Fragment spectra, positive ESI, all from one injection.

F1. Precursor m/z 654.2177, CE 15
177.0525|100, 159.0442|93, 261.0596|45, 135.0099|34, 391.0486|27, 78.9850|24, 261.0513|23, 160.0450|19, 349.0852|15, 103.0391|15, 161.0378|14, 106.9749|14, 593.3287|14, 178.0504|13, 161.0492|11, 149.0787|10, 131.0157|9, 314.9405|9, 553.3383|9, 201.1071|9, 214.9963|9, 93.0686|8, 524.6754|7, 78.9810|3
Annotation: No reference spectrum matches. Tentative formulas, best first: C30H42NO11P2+ (score 0.22, explains 93%); C37H38NO6P2+ (score 0.16, explains 89%). Observed at 1078 s.

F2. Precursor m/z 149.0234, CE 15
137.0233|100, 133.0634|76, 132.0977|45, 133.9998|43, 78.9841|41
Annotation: Ion formula probably C8H5O3+. Some main peaks are unassigned, so the spectrum may be mixed. Observed at 1078 s.

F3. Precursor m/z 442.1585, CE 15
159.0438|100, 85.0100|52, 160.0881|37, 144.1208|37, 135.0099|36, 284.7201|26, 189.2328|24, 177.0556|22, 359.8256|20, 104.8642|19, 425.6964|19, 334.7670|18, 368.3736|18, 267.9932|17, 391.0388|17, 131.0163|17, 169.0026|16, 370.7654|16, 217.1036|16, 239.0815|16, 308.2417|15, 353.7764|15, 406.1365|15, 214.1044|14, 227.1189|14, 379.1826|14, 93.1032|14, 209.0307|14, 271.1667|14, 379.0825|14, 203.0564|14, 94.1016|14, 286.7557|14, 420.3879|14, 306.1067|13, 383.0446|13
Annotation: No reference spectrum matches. No confident formula. Precursor loses 2 H2O to 406.1365, C8H13NO5 to 239.0815. Observed at 1095 s.

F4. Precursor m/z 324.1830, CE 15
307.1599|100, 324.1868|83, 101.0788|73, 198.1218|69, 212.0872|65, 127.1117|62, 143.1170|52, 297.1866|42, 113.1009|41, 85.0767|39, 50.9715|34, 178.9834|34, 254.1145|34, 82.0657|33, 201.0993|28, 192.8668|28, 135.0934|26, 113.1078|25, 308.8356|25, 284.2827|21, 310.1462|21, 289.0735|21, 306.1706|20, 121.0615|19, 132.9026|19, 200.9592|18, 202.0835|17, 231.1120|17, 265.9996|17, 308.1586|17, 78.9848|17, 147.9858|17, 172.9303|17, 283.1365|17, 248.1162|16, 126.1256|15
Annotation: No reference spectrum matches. No confident formula. Precursor loses H2O to 306.1706. Observed at 1086 s.

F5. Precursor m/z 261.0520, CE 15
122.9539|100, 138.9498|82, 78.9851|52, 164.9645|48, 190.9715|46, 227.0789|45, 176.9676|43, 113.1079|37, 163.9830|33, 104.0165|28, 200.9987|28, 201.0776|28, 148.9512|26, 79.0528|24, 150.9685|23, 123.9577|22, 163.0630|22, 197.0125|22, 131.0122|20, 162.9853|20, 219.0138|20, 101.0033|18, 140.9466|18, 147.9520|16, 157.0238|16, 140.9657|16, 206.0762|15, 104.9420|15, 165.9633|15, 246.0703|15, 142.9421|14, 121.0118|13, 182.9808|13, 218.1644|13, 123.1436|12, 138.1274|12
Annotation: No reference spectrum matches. No confident formula. Observed at 1082 s.

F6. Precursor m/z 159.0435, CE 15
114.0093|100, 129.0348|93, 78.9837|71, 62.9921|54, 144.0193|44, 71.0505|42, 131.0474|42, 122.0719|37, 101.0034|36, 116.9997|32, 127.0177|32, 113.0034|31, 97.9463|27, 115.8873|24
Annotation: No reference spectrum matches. No confident formula. Precursor loses CO to 131.0474, CH4O to 127.0177. Observed at 1098 s.

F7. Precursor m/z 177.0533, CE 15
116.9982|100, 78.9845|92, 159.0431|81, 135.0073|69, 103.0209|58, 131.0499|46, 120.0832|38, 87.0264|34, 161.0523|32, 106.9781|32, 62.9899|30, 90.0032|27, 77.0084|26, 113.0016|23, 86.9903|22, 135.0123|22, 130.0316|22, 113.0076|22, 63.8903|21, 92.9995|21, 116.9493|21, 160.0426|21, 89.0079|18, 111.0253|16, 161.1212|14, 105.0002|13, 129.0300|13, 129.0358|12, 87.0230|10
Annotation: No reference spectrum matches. No confident formula. Precursor loses H2O to 159.0431, C3H6 to 135.0073. Observed at 1096 s.

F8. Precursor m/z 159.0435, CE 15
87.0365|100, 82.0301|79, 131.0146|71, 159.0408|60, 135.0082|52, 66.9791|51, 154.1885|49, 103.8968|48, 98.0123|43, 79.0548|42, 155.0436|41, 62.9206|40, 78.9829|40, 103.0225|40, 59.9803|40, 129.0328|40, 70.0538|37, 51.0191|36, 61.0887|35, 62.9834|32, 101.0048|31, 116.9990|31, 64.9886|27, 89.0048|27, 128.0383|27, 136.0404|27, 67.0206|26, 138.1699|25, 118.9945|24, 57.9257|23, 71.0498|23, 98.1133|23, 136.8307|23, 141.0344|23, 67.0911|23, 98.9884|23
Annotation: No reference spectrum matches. No confident formula. Precursor loses CH2O to 129.0328. Observed at 1097 s.

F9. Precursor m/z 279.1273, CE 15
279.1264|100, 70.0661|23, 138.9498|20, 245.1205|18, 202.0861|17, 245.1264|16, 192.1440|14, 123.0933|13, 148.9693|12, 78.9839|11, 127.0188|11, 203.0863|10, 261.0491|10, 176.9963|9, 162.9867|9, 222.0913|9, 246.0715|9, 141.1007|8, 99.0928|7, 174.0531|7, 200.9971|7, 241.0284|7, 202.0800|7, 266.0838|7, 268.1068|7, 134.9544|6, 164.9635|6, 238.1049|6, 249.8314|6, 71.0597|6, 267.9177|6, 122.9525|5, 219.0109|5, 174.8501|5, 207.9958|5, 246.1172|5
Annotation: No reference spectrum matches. No confident formula. Observed at 1092 s.

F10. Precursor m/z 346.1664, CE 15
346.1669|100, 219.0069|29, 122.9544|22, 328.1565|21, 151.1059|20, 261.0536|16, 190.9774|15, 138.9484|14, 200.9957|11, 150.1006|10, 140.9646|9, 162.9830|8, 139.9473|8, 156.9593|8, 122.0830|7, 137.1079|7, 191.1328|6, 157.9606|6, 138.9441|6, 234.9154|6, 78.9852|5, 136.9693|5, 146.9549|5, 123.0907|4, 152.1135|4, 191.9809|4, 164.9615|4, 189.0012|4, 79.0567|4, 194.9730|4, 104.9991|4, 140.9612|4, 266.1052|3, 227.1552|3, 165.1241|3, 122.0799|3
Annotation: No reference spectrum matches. No confident formula. Precursor loses H2O to 328.1565. Observed at 1079 s.

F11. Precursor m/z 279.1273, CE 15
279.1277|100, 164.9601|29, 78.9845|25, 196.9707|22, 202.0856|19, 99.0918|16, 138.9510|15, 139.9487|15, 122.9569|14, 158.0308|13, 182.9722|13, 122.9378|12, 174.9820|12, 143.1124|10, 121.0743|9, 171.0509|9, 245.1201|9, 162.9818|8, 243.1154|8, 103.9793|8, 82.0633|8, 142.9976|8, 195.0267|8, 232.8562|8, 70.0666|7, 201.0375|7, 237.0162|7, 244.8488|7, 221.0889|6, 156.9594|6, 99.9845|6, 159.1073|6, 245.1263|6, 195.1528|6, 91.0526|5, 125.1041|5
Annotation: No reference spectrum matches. No confident formula. Observed at 1079 s.

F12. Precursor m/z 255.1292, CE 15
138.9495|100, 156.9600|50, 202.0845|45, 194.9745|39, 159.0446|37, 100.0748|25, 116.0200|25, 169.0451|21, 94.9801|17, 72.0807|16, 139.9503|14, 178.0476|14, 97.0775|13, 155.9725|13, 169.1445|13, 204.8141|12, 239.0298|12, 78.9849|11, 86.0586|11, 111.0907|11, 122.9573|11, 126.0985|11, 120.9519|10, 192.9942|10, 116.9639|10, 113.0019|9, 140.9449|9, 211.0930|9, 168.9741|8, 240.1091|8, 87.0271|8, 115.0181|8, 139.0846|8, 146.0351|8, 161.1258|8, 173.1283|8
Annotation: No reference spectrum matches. No confident formula. Observed at 1094 s.

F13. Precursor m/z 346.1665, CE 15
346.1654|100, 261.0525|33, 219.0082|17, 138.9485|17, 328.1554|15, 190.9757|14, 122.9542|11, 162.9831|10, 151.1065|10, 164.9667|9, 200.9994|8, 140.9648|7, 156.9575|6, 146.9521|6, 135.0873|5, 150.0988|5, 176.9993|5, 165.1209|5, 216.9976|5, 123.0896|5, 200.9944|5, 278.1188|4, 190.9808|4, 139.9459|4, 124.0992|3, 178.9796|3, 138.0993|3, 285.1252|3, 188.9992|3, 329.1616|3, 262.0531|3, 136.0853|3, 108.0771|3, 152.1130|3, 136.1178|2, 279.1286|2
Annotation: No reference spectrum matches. No confident formula. Precursor loses H2O to 328.1554. Observed at 1091 s.

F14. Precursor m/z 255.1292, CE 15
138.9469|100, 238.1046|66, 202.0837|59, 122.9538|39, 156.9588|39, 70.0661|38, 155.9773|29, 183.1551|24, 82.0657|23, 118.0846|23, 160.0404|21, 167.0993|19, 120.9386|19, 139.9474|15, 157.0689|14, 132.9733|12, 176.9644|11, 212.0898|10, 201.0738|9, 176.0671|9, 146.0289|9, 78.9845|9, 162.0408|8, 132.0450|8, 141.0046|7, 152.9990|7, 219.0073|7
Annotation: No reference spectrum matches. No confident formula. Observed at 1093 s.

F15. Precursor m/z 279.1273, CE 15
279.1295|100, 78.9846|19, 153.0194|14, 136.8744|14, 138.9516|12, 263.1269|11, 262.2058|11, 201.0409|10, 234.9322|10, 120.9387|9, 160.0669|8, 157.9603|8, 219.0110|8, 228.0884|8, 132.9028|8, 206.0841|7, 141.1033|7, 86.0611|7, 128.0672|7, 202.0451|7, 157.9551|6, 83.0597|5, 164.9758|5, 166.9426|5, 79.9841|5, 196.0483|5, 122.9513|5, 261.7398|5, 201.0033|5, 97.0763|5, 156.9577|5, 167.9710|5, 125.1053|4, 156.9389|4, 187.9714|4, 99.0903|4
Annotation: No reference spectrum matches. No confident formula. Observed at 1080 s.

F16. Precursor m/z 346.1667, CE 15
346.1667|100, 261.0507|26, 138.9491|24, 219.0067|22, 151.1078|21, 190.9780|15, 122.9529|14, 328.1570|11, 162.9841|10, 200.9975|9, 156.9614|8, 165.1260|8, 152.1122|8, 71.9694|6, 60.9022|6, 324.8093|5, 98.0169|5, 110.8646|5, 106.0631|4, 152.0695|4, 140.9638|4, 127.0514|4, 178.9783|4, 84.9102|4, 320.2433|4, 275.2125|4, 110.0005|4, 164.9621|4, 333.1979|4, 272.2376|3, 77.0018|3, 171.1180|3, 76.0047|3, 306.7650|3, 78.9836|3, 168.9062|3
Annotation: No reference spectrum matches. No confident formula. Precursor loses H2O to 328.1570. Observed at 1100 s.

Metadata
MS platform: Waters SYNAPT G2-S
